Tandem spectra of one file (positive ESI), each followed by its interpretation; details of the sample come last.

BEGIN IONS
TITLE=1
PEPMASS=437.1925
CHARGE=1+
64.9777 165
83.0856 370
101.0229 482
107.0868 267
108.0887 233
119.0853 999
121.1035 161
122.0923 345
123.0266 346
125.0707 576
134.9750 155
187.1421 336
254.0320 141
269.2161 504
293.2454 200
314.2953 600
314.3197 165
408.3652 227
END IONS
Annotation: Composition C24H30NaO6+; not identified further. This ion alone may not settle the call. Much of the strong signal is not assigned to this ion. Elutes at 750 s.

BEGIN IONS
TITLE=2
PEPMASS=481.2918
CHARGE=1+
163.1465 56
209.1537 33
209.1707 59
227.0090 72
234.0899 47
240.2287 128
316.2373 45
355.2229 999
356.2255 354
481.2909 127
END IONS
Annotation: Best ion formula, uncertain: C28H42NaO5+. This scan alone may not settle the call. Elutes at 765 s.

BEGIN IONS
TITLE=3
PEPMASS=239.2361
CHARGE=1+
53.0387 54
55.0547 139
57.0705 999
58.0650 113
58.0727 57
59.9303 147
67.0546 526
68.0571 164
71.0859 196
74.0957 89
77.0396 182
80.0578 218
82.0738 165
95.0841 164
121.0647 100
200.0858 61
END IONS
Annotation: Composition C16H31O+; not identified further. This scan alone may not settle the call. (p = 0.98). Elutes at 755 s.
Peaks: m/z 53.0387 C4H5+; m/z 55.0547 C4H7+; m/z 57.0705 C4H9+; m/z 67.0546 C5H7+; m/z 71.0859 C5H11+

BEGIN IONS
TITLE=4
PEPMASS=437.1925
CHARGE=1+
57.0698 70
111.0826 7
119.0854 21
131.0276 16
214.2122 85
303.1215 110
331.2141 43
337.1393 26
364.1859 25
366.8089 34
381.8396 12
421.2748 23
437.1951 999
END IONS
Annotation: Best ion formula, uncertain: C24H30NaO6+. Elutes at 749 s.

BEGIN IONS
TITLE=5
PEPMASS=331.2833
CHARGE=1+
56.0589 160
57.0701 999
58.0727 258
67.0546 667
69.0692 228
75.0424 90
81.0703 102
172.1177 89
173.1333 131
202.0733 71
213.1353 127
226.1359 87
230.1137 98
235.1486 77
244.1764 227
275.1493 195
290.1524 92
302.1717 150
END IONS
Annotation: Likely formula C19H38O4 ([M+H]+, ion C19H39O4+). (p = 0.78). Elutes at 759 s.
Peaks: m/z 57.0701 C4H9+; m/z 67.0546 C5H7+; m/z 69.0692 C5H9+; m/z 81.0703 C6H9+; m/z 173.1333 C13H17+

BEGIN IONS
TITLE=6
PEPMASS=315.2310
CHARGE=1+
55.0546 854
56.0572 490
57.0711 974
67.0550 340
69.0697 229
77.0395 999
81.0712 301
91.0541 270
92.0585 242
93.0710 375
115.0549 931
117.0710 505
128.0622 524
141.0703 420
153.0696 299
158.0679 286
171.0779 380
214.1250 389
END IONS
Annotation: Best ion formula, uncertain: C21H31O2+. (p = 0.89). Elutes at 765 s.
Peaks: m/z 55.0546 C4H7+; m/z 67.0550 C5H7+; m/z 69.0697 C5H9+; m/z 77.0395 C6H5+; m/z 91.0541 C7H7+; m/z 115.0549 C9H7+; m/z 117.0710 C9H9+; m/z 128.0622 C10H8+•; m/z 141.0703 C11H9+; m/z 153.0696 C12H9+

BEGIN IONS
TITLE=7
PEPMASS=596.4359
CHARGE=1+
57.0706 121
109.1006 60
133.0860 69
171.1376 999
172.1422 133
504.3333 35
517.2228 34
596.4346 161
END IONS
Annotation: Likely formula C30H58O10 ([M+NH4]+, ion C30H62NO10+). This scan alone may not settle the call. (p = 0.91). Elutes at 752 s.
Possible structures for C30H58O10 [M+NH4]+ (probability): CCCCCCCC(=O)OCCOCCOCCOCCOCCOCCOCCOC(=O)CCCCCCC 0.47; CCCCCCCCCC(=O)OCCOCCOCCOCCOCCOCCOCCOC(=O)CCCCC 0.20; CCCCCCCC(=O)OCCOCCOCCOCCOCCOCCOCCOC(=O)C(CC)CCCC 0.04; other 0.29
Peaks: m/z 57.0706 C4H9+; m/z 109.1006 C8H13+; m/z 133.0860 C6H13O3+; m/z 171.1376 C10H19O2+; m/z 596.4346 C30H62NO10+ precursor

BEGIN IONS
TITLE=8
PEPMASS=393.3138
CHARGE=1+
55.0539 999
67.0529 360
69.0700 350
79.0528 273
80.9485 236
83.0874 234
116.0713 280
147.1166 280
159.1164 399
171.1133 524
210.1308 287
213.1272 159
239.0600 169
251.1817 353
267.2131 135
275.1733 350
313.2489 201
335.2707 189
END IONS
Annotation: Composition C28H41O+; not identified further. This ion alone may not settle the call. Elutes at 763 s.

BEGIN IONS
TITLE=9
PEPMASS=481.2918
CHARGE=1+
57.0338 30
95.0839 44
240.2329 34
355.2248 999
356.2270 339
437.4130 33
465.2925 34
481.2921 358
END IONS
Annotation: Likely formula C28H42O5 ([M+Na]+, ion C28H42NaO5+). Likely class: Prenol lipids. (p = 0.81). Elutes at 764 s.
Possible structures for C28H42O5 [M+Na]+ (probability): Chaxine B, CC(C)C(C)C=CC(C)C1CCC2C(=CC(=O)OC3(C)CCC(O)CC3=O)C(=O)CCC21C 0.30; CC(C)C(C)C=CC(C)C1CCC2C(=CC(=O)OC3CCC(C)(O)C(=O)C3)C(=O)CCC21C 0.05; other 0.65
Peaks: m/z 355.2248 C21H32NaO3+; m/z 481.2921 C28H42NaO5+ precursor

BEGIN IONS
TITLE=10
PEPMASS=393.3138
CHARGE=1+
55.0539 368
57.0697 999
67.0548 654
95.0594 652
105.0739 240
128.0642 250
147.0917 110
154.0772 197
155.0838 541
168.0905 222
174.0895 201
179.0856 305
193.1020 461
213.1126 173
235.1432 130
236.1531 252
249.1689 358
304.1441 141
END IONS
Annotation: Best ion formula, uncertain: C28H41O+. This ion alone may not settle the call. Much of the strong signal is not assigned to this ion. Elutes at 763 s.

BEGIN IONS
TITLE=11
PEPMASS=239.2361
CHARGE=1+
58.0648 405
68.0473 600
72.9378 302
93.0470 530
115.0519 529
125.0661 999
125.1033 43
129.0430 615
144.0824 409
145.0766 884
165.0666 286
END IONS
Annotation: Composition C16H31O+; not identified further. This scan alone may not settle the call. Much of the strong signal is not assigned to this ion. Elutes at 760 s.

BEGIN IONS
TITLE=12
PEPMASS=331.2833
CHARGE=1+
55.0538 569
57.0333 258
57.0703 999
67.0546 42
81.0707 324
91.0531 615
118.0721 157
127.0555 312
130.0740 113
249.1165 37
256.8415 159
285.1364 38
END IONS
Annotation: Best ion formula, uncertain: C19H39O4+. (p = 0.89). Elutes at 759 s.
Peaks: m/z 55.0538 C4H7+; m/z 57.0333 C3H5O+; m/z 57.0703 C4H9+; m/z 67.0546 C5H7+; m/z 81.0707 C6H9+

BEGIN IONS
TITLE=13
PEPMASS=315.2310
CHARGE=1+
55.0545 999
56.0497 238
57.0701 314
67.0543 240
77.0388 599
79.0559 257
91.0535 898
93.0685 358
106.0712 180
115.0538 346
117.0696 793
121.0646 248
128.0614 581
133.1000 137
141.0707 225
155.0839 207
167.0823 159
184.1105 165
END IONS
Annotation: Composition C21H31O2+; not identified further. This scan alone may not settle the call. (p = 0.92). Elutes at 763 s.
Peaks: m/z 55.0545 C4H7+; m/z 57.0701 C4H9+; m/z 67.0543 C5H7+; m/z 77.0388 C6H5+; m/z 91.0535 C7H7+; m/z 115.0538 C9H7+; m/z 117.0696 C9H9+; m/z 121.0646 C8H9O+; m/z 128.0614 C10H8+•; m/z 141.0707 C11H9+

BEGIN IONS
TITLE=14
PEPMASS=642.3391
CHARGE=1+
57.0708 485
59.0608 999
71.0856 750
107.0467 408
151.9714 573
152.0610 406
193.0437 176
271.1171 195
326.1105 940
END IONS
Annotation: By mass alone: 71.0856 C5H11+, 59.0608 C2H7N2+. Elutes at 750 s.

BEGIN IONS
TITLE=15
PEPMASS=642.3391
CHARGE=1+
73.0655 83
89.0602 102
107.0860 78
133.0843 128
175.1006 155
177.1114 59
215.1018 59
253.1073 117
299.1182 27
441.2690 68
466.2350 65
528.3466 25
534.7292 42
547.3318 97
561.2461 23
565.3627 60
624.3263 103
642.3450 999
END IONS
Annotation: By mass alone: 107.0860 C8H11+, 89.0602 C4H9O2+, 73.0655 C4H9O+. Commonly read as 89.0602 (polyethylene glycol unit), though other structures fit. Elutes at 750 s.

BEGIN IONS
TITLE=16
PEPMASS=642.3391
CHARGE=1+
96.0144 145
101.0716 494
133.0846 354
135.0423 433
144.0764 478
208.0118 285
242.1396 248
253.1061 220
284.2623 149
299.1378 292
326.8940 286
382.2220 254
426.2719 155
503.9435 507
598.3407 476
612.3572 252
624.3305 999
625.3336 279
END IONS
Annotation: Losses from the precursor: H2O to 624.3305. By mass alone: 144.0764 C5H10N3O2+, 101.0716 C4H9N2O+. Elutes at 750 s.

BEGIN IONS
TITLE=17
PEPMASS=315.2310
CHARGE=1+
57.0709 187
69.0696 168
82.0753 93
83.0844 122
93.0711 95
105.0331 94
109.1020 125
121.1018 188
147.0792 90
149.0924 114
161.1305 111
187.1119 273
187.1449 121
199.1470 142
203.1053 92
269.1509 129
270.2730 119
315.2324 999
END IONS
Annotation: Composition C21H31O2+; not identified further. Elutes at 762 s.

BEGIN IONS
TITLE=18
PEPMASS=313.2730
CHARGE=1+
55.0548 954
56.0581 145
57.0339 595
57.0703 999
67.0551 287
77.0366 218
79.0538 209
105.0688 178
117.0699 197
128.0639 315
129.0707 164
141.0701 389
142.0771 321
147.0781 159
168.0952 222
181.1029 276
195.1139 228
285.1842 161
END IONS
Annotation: Composition C19H37O3+; not identified further. Elutes at 755 s.

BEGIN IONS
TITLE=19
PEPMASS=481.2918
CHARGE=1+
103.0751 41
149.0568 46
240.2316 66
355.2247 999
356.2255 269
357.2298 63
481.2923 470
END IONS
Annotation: Likely formula C28H42O5 ([M+Na]+, ion C28H42NaO5+). Likely class: Prenol lipids. (p = 0.81). Elutes at 762 s.
Possible structures for C28H42O5 [M+Na]+ (probability): Chaxine B, CC(C)C(C)C=CC(C)C1CCC2C(=CC(=O)OC3(C)CCC(O)CC3=O)C(=O)CCC21C 0.30; CC(C)C(C)C=CC(C)C1CCC2C(=CC(=O)OC3CCC(C)(O)C(=O)C3)C(=O)CCC21C 0.05; other 0.65
Peaks: m/z 103.0751 C5H11O2+; m/z 149.0568 C7H10NaO2+; m/z 355.2247 C21H32NaO3+; m/z 481.2923 C28H42NaO5+ precursor

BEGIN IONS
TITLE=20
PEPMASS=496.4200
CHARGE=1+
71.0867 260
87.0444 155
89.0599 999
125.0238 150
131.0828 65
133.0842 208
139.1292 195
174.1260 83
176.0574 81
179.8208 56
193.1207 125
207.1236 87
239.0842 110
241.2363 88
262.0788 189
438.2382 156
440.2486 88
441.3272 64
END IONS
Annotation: Likely formula C26H54O7 ([M+NH4]+, ion C26H58NO7+). This scan alone may not settle the call. (p = 0.85). Elutes at 753 s.
Possible structures for C26H54O7 [M+NH4]+ (probability): 3,6,9,12,15,18-Hexaoxadotriacontan-1-ol, CCCCCCCCCCCCCCOCCOCCOCCOCCOCCOCCO 0.28; CCCCCCCCCCCCC(C)OCCOCCOCCOCCOCCOCCO (in silico) 0.05; other 0.67
Peaks: m/z 87.0444 C4H7O2+; m/z 125.0238 C6H5O3+; m/z 207.1236 C9H19O5+

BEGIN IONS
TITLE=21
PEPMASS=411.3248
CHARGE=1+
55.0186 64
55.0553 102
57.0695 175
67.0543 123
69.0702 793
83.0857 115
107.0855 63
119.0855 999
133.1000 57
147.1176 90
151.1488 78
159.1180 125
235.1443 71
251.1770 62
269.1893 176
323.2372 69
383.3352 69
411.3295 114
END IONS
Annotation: Best ion formula, uncertain: C28H43O2+. (p = 0.81). Elutes at 751 s.
Possible structures for C28H42O2 [M+H]+ (probability): 2,6-ditert-butyl-4-(3,5-ditert-butyl-4-hydroxyphenyl)phenol, CC(C)(C)c1cc(-c2cc(C(C)(C)C)c(O)c(C(C)(C)C)c2)cc(C(C)(C)C)c1O 0.13; CCCC=C(CCC)CCC(=O)c1ccc(C(=O)CCC(=CCCC)CCC)cc1 0.05; 2,4-ditert-butyl-6-(3,5-ditert-butyl-2-hydroxyphenyl)phenol, CC(C)(C)c1cc(-c2cc(C(C)(C)C)cc(C(C)(C)C)c2O)c(O)c(C(C)(C)C)c1 0.05; other 0.77
Peaks: m/z 55.0186 C3H3O+; m/z 57.0695 C4H9+; m/z 67.0543 C5H7+; m/z 69.0702 C5H9+; m/z 83.0857 C6H11+; m/z 107.0855 C8H11+; m/z 119.0855 C9H11+; m/z 147.1176 C11H15+; m/z 151.1488 C11H19+; m/z 159.1180 C12H15+; m/z 269.1893 C19H25O+; m/z 323.2372 C23H31O+ (C5H12O lost); m/z 411.3295 C28H43O2+ precursor

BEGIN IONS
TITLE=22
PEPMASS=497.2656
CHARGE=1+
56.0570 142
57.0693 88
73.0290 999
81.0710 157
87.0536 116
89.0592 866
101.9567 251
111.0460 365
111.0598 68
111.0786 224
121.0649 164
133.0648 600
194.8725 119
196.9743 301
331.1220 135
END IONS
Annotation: By mass alone: 121.0649 C8H9O+, 89.0592 C4H9O2+, 73.0290 C3H5O2+, 57.0693 C4H9+. Commonly read as 89.0592 (polyethylene glycol unit), though other structures fit. Elutes at 764 s.

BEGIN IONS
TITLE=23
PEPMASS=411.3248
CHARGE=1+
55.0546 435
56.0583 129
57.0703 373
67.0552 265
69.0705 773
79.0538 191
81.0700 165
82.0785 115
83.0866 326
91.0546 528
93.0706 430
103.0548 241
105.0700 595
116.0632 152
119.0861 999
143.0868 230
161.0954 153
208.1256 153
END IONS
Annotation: Likely formula C28H42O2 ([M+H]+, ion C28H43O2+). (p = 0.83). Elutes at 749 s.
Peaks: m/z 55.0546 C4H7+; m/z 57.0703 C4H9+; m/z 67.0552 C5H7+; m/z 69.0705 C5H9+; m/z 79.0538 C6H7+; m/z 81.0700 C6H9+; m/z 83.0866 C6H11+; m/z 91.0546 C7H7+; m/z 93.0706 C7H9+; m/z 103.0548 C8H7+; m/z 105.0700 C8H9+; m/z 119.0861 C9H11+; m/z 161.0954 C11H13O+; m/z 208.1256 C16H16+•

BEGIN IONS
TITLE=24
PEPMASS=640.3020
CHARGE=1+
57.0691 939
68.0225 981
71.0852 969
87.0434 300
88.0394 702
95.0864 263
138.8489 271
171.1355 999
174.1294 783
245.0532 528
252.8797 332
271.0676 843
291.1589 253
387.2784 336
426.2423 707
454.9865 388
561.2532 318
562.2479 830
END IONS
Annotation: By mass alone: 88.0394 C3H6NO2+, 71.0852 C5H11+. Elutes at 763 s.

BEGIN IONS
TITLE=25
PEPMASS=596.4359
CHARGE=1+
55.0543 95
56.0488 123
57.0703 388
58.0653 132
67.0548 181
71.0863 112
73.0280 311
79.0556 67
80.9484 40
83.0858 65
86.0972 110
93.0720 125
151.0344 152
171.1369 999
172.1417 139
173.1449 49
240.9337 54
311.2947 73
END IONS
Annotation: Likely formula C30H58O10 ([M+NH4]+, ion C30H62NO10+). Elutes at 752 s.

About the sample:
Organism: Tolypocladium inflatum
Acquired on: 6545 Q-TOF LC/MS
Preparation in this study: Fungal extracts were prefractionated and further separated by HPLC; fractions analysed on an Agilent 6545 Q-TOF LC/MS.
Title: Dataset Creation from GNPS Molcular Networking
